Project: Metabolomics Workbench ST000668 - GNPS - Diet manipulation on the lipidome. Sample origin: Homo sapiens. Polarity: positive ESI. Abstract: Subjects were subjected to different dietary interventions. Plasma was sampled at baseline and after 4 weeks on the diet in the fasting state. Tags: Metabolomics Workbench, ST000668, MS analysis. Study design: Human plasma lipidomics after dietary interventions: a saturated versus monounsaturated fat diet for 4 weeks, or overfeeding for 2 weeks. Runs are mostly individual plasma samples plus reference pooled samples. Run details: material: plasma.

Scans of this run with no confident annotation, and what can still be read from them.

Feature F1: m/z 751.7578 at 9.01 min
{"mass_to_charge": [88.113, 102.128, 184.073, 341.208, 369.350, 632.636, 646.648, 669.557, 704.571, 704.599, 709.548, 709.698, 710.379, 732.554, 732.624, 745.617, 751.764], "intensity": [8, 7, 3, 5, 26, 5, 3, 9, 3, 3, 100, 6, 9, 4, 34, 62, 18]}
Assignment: Low-mass fragments fit 102.128 C6H16N+, 88.113 C5H14N+.

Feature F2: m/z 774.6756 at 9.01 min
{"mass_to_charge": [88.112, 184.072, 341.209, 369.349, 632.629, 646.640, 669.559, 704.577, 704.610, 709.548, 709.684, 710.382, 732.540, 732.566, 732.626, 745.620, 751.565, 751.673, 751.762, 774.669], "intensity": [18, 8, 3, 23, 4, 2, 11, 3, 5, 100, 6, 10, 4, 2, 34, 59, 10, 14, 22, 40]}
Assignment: Neutral losses: C3H6 to 732.626. Low-mass fragments fit 88.112 C5H14N+.

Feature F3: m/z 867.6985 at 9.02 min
{"mass_to_charge": [261.220, 545.452, 549.485, 571.471, 573.485, 599.499, 709.549, 732.624, 745.622, 751.756, 774.665, 809.698, 827.708, 862.745, 867.701], "intensity": [6, 6, 23, 12, 9, 10, 8, 4, 7, 2, 8, 7, 79, 28, 100], "ion": ["", "C33H62NaO4+", "", "", "", "", "", "", "", "", "", "", "", "", "C53H96NaO7+ precursor"]}
Assignment: Ion C53H96NaO7+, likely [M+Na]+ of C53H96O7; structure open. This ion alone may not settle the call.

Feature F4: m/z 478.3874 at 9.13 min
{"mass_to_charge": [88.113, 149.023, 167.034, 191.069, 209.081, 279.157, 391.282, 478.387], "intensity": [73, 100, 12, 3, 4, 4, 14, 9], "ion": ["", "C8H5O3+", "C8H7O4+", "", "", "C16H23O4+ loss of C13H29N", "C24H39O4+ loss of C5H13N", "C29H52NO4+ precursor"]}
Assignment: Best ion formula, uncertain: C29H52NO4+. Possibly formed in the source.

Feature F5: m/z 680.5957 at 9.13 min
{"mass_to_charge": [147.117, 149.023, 161.132, 277.217, 284.295, 367.336, 369.352, 391.284, 478.387, 634.645, 645.558, 652.660, 663.450], "intensity": [2, 3, 3, 3, 3, 14, 100, 4, 6, 15, 28, 21, 3], "ion": ["", "", "", "", "", "C27H43+", "C27H45+", "", "", "", "C45H73O2+ loss of H2O + NH3", "", ""]}
Assignment: Tentatively CCCc1oc(CCCCCCCCC(=O)OC2CCC3(C)C(=CCC4C3CCC3(C)C(C(C)CCCC(C)C)CCC43)C2)c(C)c1C or a related isomer (C45H74O3, [M+NH4]+).

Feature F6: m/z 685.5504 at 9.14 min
{"mass_to_charge": [243.211, 277.216, 299.200, 317.209, 367.334, 369.352, 468.408, 478.390, 495.267, 607.387, 634.649, 645.560, 652.658, 663.448, 680.618, 685.552], "intensity": [1, 2, 1, 5, 10, 71, 1, 3, 2, 2, 8, 20, 10, 3, 25, 100], "ion": ["", "", "", "", "", "C27H45+", "", "", "", "", "", "", "", "", "", "C45H74NaO3+ precursor"]}
Assignment: Ion C45H74NaO3+, likely [M+Na]+ of C45H74O3; structure open. Likely class: Steroids and steroid derivatives.

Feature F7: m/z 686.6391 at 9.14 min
{"mass_to_charge": [243.210, 257.225, 299.197, 317.208, 318.211, 367.336, 368.168, 369.350, 370.351, 391.282, 439.377, 440.378, 467.410, 468.410, 478.387, 634.644, 645.556, 652.660, 663.450, 680.618, 683.358, 686.640], "intensity": [1, 1, 4, 19, 3, 7, 1, 62, 3, 1, 2, 2, 2, 4, 3, 8, 18, 11, 4, 22, 2, 100], "ion": ["", "", "", "", "", "C27H43+", "", "", "", "", "", "", "", "", "", "", "", "", "", "", "", "C43H85NNaO3+ precursor"]}
Assignment: Probably Cer 43:1;O2, C43H85NO3, as [M+Na]+. This ion alone may not settle the call.

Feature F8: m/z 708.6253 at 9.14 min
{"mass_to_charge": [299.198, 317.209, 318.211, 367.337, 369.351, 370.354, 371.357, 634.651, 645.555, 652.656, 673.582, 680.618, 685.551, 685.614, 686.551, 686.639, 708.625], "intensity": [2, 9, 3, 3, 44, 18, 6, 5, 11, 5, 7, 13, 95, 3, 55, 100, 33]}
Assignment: Best ion formula, uncertain: C47H82NO3+. A better scan would help confirm this. Much of the strong signal is not assigned to this ion.

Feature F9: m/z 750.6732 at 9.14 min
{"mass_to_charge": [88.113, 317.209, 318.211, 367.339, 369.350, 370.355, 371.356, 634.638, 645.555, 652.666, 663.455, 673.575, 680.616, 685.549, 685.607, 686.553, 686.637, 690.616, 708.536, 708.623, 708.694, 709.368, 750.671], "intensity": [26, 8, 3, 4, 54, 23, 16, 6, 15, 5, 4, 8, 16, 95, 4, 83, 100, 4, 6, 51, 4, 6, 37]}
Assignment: Neutral losses: C3H6 to 708.623. Low-mass fragments fit 88.113 C5H14N+.

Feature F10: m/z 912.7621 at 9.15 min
{"mass_to_charge": [259.205, 285.222, 549.487, 571.471, 573.484, 575.503, 577.517, 595.470, 597.487, 599.500, 601.517, 603.531, 615.495, 621.485, 835.716, 853.726, 877.727, 888.763, 895.727, 912.763], "intensity": [3, 4, 2, 6, 6, 64, 14, 5, 18, 5, 5, 2, 3, 6, 5, 83, 100, 18, 5, 88], "ion": ["", "", "", "C37H63O4+", "C37H65O4+", "C37H67O4+", "C37H69O4+", "C39H63O4+", "C39H65O4+", "C39H67O4+", "C39H69O4+", "", "", "", "C55H95O5+ loss of C2H7NO2", "C55H97O6+ loss of C2H5NO", "C57H97O6+ loss of H2O + NH3", "", "", "C57H102NO7+ precursor"]}
Assignment: Best ion formula, uncertain: C57H102NO7+.

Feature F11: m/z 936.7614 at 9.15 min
{"mass_to_charge": [309.221, 573.485, 575.502, 577.519, 597.486, 599.501, 601.517, 602.522, 615.492, 619.471, 621.486, 630.478, 632.494, 645.489, 853.727, 877.726, 894.728, 901.726, 912.757, 919.735, 929.703, 929.781, 936.761], "intensity": [4, 3, 45, 3, 4, 7, 9, 3, 2, 2, 5, 2, 2, 3, 6, 30, 3, 52, 22, 7, 2, 83, 100], "ion": ["C22H29O+", "", "C37H67O4+", "", "C39H65O4+", "C39H67O4+", "C39H69O4+", "", "", "", "C41H65O4+", "", "", "", "C55H97O6+ loss of C4H5NO", "C57H97O6+ loss of C2H5NO", "", "C59H97O6+ loss of H2O + NH3", "", "C59H99O7+ loss of NH3", "", "", "C59H102NO7+ precursor"]}
Assignment: Best ion formula, uncertain: C59H102NO7+. A better scan would help confirm this.

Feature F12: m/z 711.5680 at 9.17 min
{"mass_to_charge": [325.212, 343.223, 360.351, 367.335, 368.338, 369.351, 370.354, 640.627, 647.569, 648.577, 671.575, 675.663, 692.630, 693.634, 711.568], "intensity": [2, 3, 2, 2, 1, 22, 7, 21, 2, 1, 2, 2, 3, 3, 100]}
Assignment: Tentatively the lipid CE 20:4;O (C47H76O3, [M+Na]+).

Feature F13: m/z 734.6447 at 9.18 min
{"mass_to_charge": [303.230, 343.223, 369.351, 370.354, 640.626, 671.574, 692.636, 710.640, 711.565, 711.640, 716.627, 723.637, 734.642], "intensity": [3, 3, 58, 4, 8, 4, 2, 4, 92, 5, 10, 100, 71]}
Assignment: Best ion formula, uncertain: C49H84NO3+. A better scan would help confirm this. Much of the strong signal is not assigned to this ion.

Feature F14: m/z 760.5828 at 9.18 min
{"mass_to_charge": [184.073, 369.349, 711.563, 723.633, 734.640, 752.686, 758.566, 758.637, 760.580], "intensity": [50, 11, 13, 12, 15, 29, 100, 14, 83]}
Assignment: The ion is C42H83NO8P+.

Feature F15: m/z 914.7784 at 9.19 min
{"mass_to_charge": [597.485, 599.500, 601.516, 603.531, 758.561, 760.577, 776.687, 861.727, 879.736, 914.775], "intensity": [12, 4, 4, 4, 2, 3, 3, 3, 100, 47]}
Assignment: The ion is C57H104NO7+.
